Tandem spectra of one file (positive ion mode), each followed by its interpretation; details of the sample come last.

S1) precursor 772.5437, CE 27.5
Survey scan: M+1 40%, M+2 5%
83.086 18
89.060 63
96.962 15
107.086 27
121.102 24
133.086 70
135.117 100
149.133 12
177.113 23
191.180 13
Best ion formula, uncertain: C38H78NO14+. This spectrum alone may not be enough to confirm it. Confidence 0.80. tR 120 s.
Peak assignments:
  83.086: C6H11+
  89.060: C4H9O2+
  107.086: C8H11+
  121.102: C9H13+
  133.086: C6H13O3+
  135.117: C10H15+
  149.133: C11H17+
  177.113: C8H17O4+
  191.180: C14H23+

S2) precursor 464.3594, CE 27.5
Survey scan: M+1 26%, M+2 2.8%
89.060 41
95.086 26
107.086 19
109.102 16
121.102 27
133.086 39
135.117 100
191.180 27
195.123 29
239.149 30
Best ion formula, uncertain: C24H50NO7+. This spectrum alone may not be enough to confirm it. Confidence 0.81. tR 117 s.
Structure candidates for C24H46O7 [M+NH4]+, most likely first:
  Tetraethylene glycol di(2-ethylhexanoate), CCCCC(CC)C(=O)OCCOCCOCCOCCOC(=O)C(CC)CCCC, p=48%
  2-[2-[2-(2-octanoyloxyethoxy)ethoxy]ethoxy]ethyl octanoate, CCCCCCCC(=O)OCCOCCOCCOCCOC(=O)CCCCCCC, p=3%
  something else, p=49%
Peak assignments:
  95.086: C7H11+
  107.086: C8H11+
  109.102: C8H13+
  121.102: C9H13+
  135.117: C10H15+
  191.180: C14H23+
  195.123: C8H19O5+
  239.149: C10H23O6+

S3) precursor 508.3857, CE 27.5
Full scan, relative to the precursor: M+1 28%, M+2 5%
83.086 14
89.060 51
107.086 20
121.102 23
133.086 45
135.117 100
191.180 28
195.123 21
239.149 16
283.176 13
Ion C26H54NO8+, likely [M+NH4]+ of C26H50O8; structure open. Confidence 0.78. tR 116 s.
Peak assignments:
  83.086: C6H11+
  89.060: C4H9O2+
  107.086: C8H11+
  121.102: C9H13+
  133.086: C6H13O3+
  135.117: C10H15+
  191.180: C14H23+
  195.123: C8H19O5+
  239.149: C10H23O6+
  283.176: C12H27O7+

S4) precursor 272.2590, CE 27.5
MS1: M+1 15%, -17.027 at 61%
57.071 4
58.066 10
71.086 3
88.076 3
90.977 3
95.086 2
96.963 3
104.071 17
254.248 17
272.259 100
Likely 2-(Dodecyldimethylammonio)acetate, CCCCCCCCCCCC[N+](C)(C)CC(=O)[O-] or a close isomer (C16H33NO2, [M+H]+). Confidence 0.70. tR 114 s.
Structure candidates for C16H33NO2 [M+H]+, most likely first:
  2-(Dodecyldimethylammonio)acetate, CCCCCCCCCCCC[N+](C)(C)CC(=O)[O-], p=70%
  something else, p=30%
Peak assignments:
  57.071: C4H9+
  58.066: C3H8N+
  71.086: C5H11+
  88.076: C4H10NO+ (loss of C12H24O)
  95.086: C7H11+ (loss of C9H23NO2)
  104.071: C4H10NO2+ (loss of C12H24)
  254.248: C16H32NO+ (loss of H2O)
  272.259: C16H34NO2+ (precursor)

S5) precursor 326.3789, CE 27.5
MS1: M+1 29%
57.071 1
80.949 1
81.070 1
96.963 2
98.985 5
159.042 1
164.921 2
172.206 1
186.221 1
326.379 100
Best ion formula, uncertain: C22H48N+. tR 119 s.

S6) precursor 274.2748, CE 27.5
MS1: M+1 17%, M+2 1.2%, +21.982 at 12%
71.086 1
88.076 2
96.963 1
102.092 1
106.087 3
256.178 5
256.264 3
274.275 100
Composition C16H36NO2+; not identified further. Confidence 1.00. tR 119 s.
Peak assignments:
  71.086: C5H11+
  88.076: C4H10NO+ (loss of C12H26O)
  102.092: C5H12NO+ (loss of C11H24O)
  106.087: C4H12NO2+ (loss of C12H24)
  256.264: C16H34NO+ (loss of H2O)
  274.275: C16H36NO2+ (precursor)

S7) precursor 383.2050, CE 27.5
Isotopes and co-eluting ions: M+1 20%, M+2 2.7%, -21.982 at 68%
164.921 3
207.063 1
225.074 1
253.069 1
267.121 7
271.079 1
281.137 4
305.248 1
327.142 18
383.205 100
Likely Tributyl citrate, CCCCOC(=O)CC(O)(CC(=O)OCCCC)C(=O)OCCCC (C18H32O7, [M+Na]+). Class: Carboxylic acids and derivatives. Confidence 0.88. tR 121 s.
Structure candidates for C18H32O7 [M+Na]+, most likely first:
  Tributyl citrate, CCCCOC(=O)CC(O)(CC(=O)OCCCC)C(=O)OCCCC, p=88%
  tris(2-methylpropyl) 2-hydroxypropane-1,2,3-tricarboxylate, CC(C)COC(=O)CC(O)(CC(=O)OCC(C)C)C(=O)OCC(C)C, p=6%
  something else, p=6%
Peak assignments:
  207.063: C9H12NaO4+ (loss of C9H20O3)
  225.074: C9H14NaO5+ (loss of C9H18O2)
  253.069: C10H14NaO6+ (loss of C8H18O)
  267.121: C12H20NaO5+ (loss of C6H12O2)
  271.079: C10H16NaO7+ (loss of C8H16)
  281.137: C13H22NaO5+ (loss of C5H10O2)
  327.142: C14H24NaO7+ (loss of C4H8)
  383.205: C18H32NaO7+ (precursor)

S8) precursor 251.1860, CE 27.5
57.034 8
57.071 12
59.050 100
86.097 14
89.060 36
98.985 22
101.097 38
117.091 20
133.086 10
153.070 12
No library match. Formula: undetermined. Small ions: 133.086 C6H13O3+, 117.091 C6H13O2+, 101.097 C6H13O+, 89.060 C4H9O2+, 86.097 C5H12N+. The spectrum may be mixed. tR 119 s.

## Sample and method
Organism: Homo sapiens
Mass spectrometer: Thermo Q Exactive Orbitrap
Extract: acetonitrile phase (polar lipids)
Clinical group: healthy
Material: adipose tissue
Sample: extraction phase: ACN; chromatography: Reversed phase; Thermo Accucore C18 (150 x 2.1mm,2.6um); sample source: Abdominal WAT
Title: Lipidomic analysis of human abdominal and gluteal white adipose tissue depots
